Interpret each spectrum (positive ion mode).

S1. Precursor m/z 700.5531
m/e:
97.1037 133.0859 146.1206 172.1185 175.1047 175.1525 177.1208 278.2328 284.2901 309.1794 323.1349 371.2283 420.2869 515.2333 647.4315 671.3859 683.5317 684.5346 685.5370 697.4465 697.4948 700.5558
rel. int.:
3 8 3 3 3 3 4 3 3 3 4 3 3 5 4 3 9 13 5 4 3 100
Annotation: Composition C36H78NO11+; not identified further. This scan alone may not settle the call. Retention 622 s.

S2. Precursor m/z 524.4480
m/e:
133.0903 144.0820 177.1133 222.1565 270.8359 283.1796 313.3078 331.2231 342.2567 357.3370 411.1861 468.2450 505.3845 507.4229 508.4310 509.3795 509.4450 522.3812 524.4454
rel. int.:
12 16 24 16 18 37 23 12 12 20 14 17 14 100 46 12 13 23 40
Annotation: Likely formula C28H58O7 ([M+NH4]+, ion C28H62NO7+). Retention 635 s.

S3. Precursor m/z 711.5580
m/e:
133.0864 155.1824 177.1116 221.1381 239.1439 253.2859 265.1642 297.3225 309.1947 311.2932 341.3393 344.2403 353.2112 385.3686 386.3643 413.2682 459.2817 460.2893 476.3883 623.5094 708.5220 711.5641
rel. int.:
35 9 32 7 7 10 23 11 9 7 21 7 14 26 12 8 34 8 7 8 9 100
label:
- - - - [C17H19O+] - [C12H25O6+] - - [C20H39O2+] [C22H45O2+] - - [C24H49O3+] - - [C20H43O11+] - - [C34H71O9+ (loss of C4H8O2)] - [C38H79O11+ (precursor)]
Annotation: Tentative composition C38H79O11+. Confidence 0.58. Retention 684 s.
Candidates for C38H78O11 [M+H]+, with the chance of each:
  CCCCCCCCCCCCCCCCCCOCCOCCOCCOCCOCCOCCOCCOCCOCCOCCO: 0.47
  other: 0.53

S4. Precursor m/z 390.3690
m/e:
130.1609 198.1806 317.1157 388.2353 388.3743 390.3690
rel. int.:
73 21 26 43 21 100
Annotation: Composition C24H49NNaO+; not identified further. This ion alone may not settle the call. Retention 769 s.

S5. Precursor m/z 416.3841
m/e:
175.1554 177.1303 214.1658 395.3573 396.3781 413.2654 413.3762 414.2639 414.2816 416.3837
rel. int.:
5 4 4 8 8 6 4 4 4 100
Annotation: Composition C26H51NNaO+; not identified further. This ion alone may not settle the call. Retention 771 s.

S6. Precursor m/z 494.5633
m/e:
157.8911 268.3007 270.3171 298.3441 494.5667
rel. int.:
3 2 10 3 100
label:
- [C18H38N+] [C18H40N+] [C20H44N+] [C34H72N+ (precursor)]
Annotation: Tentatively Dihexadecyldimethylammonium, CCCCCCCCCCCCCCCC[N+](C)(C)CCCCCCCCCCCCCCCC or a related isomer (C34H72N, [M]+). Confidence 0.67. Retention 796 s.
Candidates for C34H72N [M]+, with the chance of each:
  Dihexadecyldimethylammonium, CCCCCCCCCCCCCCCC[N+](C)(C)CCCCCCCCCCCCCCCC: 0.67
  other: 0.33

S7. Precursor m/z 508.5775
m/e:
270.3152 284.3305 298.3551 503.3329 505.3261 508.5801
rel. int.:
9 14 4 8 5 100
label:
[C18H40N+] [C19H42N+] - - - [C35H74N+ (precursor)]
Annotation: Tentatively heptadecyl-hexadecyl-dimethylazanium, CCCCCCCCCCCCCCCCC[N+](C)(C)CCCCCCCCCCCCCCCC or a related isomer (C35H74N, [M]+). Confidence 0.55. Retention 813 s.
Candidates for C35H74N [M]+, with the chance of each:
  heptadecyl-hexadecyl-dimethylazanium, CCCCCCCCCCCCCCCCC[N+](C)(C)CCCCCCCCCCCCCCCC: 0.55
  heptadecan-2-yl-hexadecyl-dimethylazanium, CCCCCCCCCCCCCCCC[N+](C)(C)C(C)CCCCCCCCCCCCCCC: 0.05
  other: 0.40

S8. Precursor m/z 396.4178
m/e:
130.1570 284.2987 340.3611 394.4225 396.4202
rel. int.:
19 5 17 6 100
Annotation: Likely formula C26H53NO ([M+H]+, ion C26H54NO+). Retention 816 s.

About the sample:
Species: Cyanobacteria
Mass spectrometer: maXis
Preparation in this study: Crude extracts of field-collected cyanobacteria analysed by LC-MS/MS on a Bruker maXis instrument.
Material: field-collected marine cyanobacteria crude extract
Method: maXis LC-MS/MS
Project: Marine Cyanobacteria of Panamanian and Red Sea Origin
